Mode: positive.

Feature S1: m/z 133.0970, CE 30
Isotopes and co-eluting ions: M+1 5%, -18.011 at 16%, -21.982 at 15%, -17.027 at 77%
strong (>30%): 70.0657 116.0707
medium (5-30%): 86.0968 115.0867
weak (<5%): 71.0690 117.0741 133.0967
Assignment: [M+H]+ of C5H12N2O2, probably Ornithine, NCCCC(N)C(=O)O. Likely class: Carboxylic acids and derivatives. Retention 1.3 min.
Ranked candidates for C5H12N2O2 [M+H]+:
- Ornithine, NCCCC(N)C(=O)O (0.82)
- other (0.18)
Peak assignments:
- 133.0967: C5H13N2O2+ precursor
- 116.0707: C5H10NO2+ (NH3 lost)
- 115.0867: C5H11N2O+ (H2O lost)
- 70.0657: C4H8N+ (CH5NO2 lost)

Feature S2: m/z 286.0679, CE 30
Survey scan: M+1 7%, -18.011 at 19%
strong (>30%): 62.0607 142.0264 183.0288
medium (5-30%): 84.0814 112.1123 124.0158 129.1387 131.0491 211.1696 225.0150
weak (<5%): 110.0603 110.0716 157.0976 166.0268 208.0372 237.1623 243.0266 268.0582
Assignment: Ion formula probably C10H17KNO6+. This ion alone may not settle the call. Retention 1.3 min.
Peak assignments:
- 243.0266: C8H12KO6+ (C2H5N lost)
- 208.0372: C8H11KNO3+ (C2H6O3 lost)
- 183.0288: C8H7O5+ (C2H10KNO lost)
- 166.0268: C6H9KNO2+ (C4H8O4 lost)
- 142.0264: C4H9KNO2+ (C6H8O4 lost)
- 131.0491: C9H7O+ (CH10KNO5 lost)
- 124.0158: C4H7KNO+ (C6H10O5 lost)
- 112.1123: C7H14N+ (C3H3KO6 lost)
- 110.0603: C6H8NO+ (C4H9KO5 lost)
- 84.0814: C5H10N+
- 62.0607: C2H8NO+

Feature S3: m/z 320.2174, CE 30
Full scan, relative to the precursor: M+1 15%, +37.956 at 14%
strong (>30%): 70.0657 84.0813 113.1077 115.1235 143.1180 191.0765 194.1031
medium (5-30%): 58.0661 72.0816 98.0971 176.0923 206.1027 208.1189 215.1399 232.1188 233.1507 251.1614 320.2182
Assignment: Ion formula probably C14H30N3O5+. Retention 1.3 min.
Peak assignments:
- 320.2182: C14H30N3O5+ precursor
- 251.1614: C10H23N2O5+ (C4H7N lost)
- 233.1507: C10H21N2O4+ (C4H9NO lost)
- 232.1188: C10H18NO5+ (C4H12N2 lost)
- 215.1399: C10H19N2O3+ (C4H11NO2 lost)
- 208.1189: C8H18NO5+ (C6H12N2 lost)
- 206.1027: C8H16NO5+ (C6H14N2 lost)
- 194.1031: C7H16NO5+ (C7H14N2 lost)
- 176.0923: C7H14NO4+ (C7H16N2O lost)
- 143.1180: C7H15N2O+ (C7H15NO4 lost)
- 115.1235: C6H15N2+
- 113.1077: C6H13N2+
- 98.0971: C6H12N+
- 84.0813: C5H10N+
- 72.0816: C4H10N+
- 70.0657: C4H8N+
- 58.0661: C3H8N+

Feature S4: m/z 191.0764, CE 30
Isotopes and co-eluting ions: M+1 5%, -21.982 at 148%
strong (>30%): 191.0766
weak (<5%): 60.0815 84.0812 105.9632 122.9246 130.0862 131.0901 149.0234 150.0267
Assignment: Unassigned. Retention 1.3 min.

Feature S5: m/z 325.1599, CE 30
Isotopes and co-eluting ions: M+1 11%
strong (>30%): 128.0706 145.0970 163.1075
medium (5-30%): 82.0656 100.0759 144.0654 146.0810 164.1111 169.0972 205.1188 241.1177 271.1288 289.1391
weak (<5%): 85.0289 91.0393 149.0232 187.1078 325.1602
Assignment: Likely 5-(beta-galactosyloxy)-lysine, NCC(CCC(N)C(=O)O)OC1OC(CO)C(O)C(O)C1O or a close isomer (C12H24N2O8, [M+H]+). Retention 1.3 min.
Ranked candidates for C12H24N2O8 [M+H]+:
- 5-(beta-galactosyloxy)-lysine, NCC(CCC(N)C(=O)O)OC1OC(CO)C(O)C(O)C1O (0.72)
- Galactosylhydroxylysine, NCCCCC(C(=O)O)N(O)C1OC(CO)C(O)C(O)C1O (0.04)
- other (0.24)
Peak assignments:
- 325.1602: C12H25N2O8+ precursor
- 289.1391: C12H21N2O6+ (2 H2O lost)
- 271.1288: C12H19N2O5+ (3 H2O lost)
- 205.1188: C8H17N2O4+ (C4H8O4 lost)
- 169.0972: C8H13N2O2+ (C4H12O6 lost)
- 163.1075: C6H15N2O3+ (C6H10O5 lost)
- 146.0810: C6H12NO3+ (C6H13NO5 lost)
- 145.0970: C6H13N2O2+ (C6H12O6 lost)
- 144.0654: C6H10NO3+ (C6H15NO5 lost)
- 128.0706: C6H10NO2+ (C6H15NO6 lost)
- 100.0759: C5H10NO+
- 85.0289: C4H5O2+
- 82.0656: C5H8N+

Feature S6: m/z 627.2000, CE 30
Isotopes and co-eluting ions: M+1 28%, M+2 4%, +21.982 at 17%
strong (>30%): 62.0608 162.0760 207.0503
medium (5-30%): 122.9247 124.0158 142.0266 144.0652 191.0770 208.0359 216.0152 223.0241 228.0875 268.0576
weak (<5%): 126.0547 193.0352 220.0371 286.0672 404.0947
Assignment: Fragments with one fitting formula: 144.0652 C6H10NO3+, 62.0608 C2H8NO+. Retention 1.3 min.

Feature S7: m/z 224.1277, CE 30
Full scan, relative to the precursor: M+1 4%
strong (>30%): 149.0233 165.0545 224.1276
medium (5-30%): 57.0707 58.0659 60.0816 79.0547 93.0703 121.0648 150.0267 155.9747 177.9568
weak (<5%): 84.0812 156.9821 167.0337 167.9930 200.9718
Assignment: Ion formula probably C12H18NO3+. Retention 1.3 min.
Peak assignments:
- 224.1276: C12H18NO3+ precursor
- 165.0545: C9H9O3+ (C3H9N lost)
- 121.0648: C8H9O+ (C4H9NO2 lost)
- 93.0703: C7H9+ (C5H9NO3 lost)
- 84.0812: C5H10N+ (C7H8O3 lost)
- 79.0547: C6H7+ (C6H11NO3 lost)
- 60.0816: C3H10N+ (C9H8O3 lost)
- 58.0659: C3H8N+ (C9H10O3 lost)
- 57.0707: C4H9+ (C8H9NO3 lost)

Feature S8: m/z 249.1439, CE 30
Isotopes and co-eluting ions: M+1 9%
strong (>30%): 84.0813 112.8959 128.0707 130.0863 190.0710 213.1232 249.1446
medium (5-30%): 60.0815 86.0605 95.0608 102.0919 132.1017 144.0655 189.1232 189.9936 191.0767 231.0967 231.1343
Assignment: Ion formula probably C10H21N2O5+. Retention 1.3 min.
Peak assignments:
- 249.1446: C10H21N2O5+ precursor
- 231.1343: C10H19N2O4+ (H2O lost)
- 213.1232: C10H17N2O3+ (2 H2O lost)
- 190.0710: C7H12NO5+ (C3H9N lost)
- 189.1232: C8H17N2O3+ (C2H4O2 lost)
- 144.0655: C6H10NO3+ (C4H11NO2 lost)
- 132.1017: C6H14NO2+ (C4H7NO3 lost)
- 130.0863: C6H12NO2+ (C4H9NO3 lost)
- 128.0707: C6H10NO2+ (C4H11NO3 lost)
- 102.0919: C5H12NO+ (C5H9NO4 lost)
- 95.0608: C5H7N2+ (C5H14O5 lost)
- 86.0605: C4H8NO+ (C6H13NO4 lost)
- 84.0813: C5H10N+ (C5H11NO5 lost)
- 60.0815: C3H10N+ (C7H11NO5 lost)

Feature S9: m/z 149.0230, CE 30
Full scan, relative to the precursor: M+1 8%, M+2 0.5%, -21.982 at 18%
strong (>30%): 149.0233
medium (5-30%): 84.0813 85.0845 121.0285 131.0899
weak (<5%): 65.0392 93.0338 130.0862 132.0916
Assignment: Neutral losses: CO to 121.0285. Fragments with one fitting formula: 93.0338 C6H5O+, 65.0392 C5H5+. Retention 1.3 min.

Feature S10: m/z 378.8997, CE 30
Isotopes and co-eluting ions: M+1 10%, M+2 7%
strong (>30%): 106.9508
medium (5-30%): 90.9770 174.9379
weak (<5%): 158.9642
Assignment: Likely inorganic or metal-containing ion. Retention 1.3 min.

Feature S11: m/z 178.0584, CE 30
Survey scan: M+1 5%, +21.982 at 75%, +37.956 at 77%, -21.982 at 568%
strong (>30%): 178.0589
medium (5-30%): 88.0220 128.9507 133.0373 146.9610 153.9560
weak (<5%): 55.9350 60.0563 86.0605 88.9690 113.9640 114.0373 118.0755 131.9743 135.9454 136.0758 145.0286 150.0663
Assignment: Tentatively histidine, NC(Cc1c[nH]cn1)C(=O)O or a related isomer (C6H9N3O2, [M+Na]+). Retention 1.3 min.

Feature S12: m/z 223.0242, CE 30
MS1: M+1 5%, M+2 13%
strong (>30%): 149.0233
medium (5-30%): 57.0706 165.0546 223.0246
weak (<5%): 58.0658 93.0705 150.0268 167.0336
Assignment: Ion formula probably C10H7O6+. Retention 1.3 min.
Peak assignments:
- 223.0246: C10H7O6+ precursor
- 149.0233: C8H5O3+ (C2H2O3 lost)

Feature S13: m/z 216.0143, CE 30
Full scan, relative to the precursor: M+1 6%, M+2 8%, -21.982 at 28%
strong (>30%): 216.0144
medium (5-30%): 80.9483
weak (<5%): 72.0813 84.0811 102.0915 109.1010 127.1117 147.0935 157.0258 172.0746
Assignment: Ion formula C6H8KN3NaO2+; adduct and structure open. This ion alone may not settle the call. Retention 1.3 min.

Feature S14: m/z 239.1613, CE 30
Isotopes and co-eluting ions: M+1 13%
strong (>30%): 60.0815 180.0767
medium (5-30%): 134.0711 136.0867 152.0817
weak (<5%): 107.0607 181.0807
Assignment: Fragments with one fitting formula: 152.0817 C7H10N3O+, 136.0867 C7H10N3+, 134.0711 C7H8N3+, 60.0815 C3H10N+. Retention 1.3 min.

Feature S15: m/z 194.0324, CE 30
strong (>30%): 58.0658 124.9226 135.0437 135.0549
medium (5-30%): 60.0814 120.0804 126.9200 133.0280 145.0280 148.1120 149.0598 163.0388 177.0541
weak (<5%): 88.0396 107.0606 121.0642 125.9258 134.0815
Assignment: Ion formula C6H9KN3O2+; adduct and structure open. This ion alone may not settle the call. The spectrum may be mixed. Retention 1.3 min.

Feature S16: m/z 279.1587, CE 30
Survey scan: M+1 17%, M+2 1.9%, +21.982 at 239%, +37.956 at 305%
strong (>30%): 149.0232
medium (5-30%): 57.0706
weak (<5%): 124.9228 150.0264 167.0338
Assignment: Tentatively Dibutyl phthalate, CCCCOC(=O)c1ccccc1C(=O)OCCCC or a related isomer (C16H22O4, [M+H]+). Retention 1.3 min.
Ranked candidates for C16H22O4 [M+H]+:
- Dibutyl phthalate, CCCCOC(=O)c1ccccc1C(=O)OCCCC (0.55)
- Diisobutyl phthalate, CC(C)COC(=O)c1ccccc1C(=O)OCC(C)C (0.11)
- other (0.34)
Peak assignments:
- 149.0232: C8H5O3+ (C8H18O lost)
- 57.0706: C4H9+

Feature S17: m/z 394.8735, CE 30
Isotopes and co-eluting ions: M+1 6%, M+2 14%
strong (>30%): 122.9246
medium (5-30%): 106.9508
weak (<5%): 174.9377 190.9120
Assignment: Likely inorganic or metal-containing ion. Retention 1.3 min.

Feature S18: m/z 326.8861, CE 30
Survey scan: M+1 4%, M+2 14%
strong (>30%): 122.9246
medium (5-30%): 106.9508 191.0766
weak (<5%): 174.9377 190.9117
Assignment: Likely inorganic or metal-containing ion. Retention 1.3 min.

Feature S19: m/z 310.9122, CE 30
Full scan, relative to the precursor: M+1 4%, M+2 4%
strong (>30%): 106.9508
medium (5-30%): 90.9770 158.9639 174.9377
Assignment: Likely inorganic or metal-containing ion. Retention 1.3 min.

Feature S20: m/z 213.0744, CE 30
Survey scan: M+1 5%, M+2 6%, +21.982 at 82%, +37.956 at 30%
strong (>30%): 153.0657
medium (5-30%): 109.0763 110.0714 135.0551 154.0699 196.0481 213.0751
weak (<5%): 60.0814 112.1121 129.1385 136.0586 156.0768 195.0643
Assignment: [M+K]+ of C6H14N4O2; best candidate, uncertain: Arginine, NC(N)=NCCCC(N)C(=O)O. Likely class: Carboxylic acids and derivatives. This ion alone may not settle the call. Retention 1.3 min.
Peak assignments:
- 213.0751: C6H14KN4O2+ precursor
- 196.0481: C6H11KN3O2+ (NH3 lost)
- 110.0714: C5H8N3+ (CH6KNO2 lost)
- 109.0763: C6H9N2+ (H5KN2O2 lost)

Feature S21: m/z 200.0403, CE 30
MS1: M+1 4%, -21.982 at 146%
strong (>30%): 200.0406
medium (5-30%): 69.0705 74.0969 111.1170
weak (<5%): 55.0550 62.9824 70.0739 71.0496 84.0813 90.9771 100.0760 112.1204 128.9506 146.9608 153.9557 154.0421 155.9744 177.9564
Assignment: No annotation. Retention 1.3 min.

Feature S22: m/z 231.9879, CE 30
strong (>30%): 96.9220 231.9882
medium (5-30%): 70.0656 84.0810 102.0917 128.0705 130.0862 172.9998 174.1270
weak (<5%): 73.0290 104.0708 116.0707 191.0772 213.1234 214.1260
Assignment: No annotation. Retention 1.4 min.

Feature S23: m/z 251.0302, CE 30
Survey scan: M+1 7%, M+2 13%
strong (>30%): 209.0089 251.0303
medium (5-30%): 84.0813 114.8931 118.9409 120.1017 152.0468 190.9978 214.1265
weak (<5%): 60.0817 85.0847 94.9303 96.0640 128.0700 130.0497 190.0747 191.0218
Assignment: Not annotated. Retention 1.4 min.

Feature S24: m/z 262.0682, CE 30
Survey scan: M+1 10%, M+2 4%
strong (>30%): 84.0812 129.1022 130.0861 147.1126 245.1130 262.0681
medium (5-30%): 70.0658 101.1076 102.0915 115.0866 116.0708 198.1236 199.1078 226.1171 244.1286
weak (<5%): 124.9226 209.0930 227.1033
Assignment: Ion formula C8H17KNO6+; adduct and structure open. This ion alone may not settle the call. Retention 1.4 min.

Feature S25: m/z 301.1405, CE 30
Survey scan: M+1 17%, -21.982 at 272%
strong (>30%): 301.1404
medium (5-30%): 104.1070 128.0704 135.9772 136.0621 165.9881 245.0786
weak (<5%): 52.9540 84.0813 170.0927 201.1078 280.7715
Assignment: Neutral losses: C4H8 to 245.0786. Fragments with one fitting formula: 170.0927 C7H12N3O2+, 136.0621 C5H6N5+, 104.1070 C5H14NO+, 84.0813 C5H10N+. Possible markers: 136.0621 (protonated adenine), 104.1070 (choline), 84.0813 (lysine or pipecolate immonium). Retention 1.4 min.

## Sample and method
Species: Mus musculus
Mass spectrometer: Thermo Q Exactive Orbitrap
Strain: C57BL/6
Material: kidney
Treatment: unilateral ischemia-reperfusion (UIR)
Time: day 21 after surgery
Method: positive mode
Sample: surgery: UIR
Dataset: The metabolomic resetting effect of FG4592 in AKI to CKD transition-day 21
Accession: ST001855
